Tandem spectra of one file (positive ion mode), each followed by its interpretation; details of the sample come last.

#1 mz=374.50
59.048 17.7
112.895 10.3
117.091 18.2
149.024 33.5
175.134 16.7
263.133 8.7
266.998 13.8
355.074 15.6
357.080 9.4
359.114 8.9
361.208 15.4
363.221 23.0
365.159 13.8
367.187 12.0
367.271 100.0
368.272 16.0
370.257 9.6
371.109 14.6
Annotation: Likely siloxane background ion. A better scan would help confirm this. It comes off at 681 s.

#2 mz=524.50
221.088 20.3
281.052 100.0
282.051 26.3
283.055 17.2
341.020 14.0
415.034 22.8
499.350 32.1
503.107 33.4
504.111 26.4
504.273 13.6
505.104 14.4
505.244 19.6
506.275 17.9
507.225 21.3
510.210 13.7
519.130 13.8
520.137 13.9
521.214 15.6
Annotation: Likely siloxane background ion. A better scan would help confirm this. It comes off at 681 s.

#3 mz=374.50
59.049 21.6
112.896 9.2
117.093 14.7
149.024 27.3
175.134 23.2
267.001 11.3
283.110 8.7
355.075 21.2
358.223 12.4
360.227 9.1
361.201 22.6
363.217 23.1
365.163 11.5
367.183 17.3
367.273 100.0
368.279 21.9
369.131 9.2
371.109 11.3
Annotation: Likely siloxane background ion. A better scan would help confirm this. It comes off at 681 s.

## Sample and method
Species: Homo sapiens
MS platform: TripleTOF 5600+
Method: SWATH positive mode
Clinical group: NASH with hepatocellular carcinoma
Material: serum
Title: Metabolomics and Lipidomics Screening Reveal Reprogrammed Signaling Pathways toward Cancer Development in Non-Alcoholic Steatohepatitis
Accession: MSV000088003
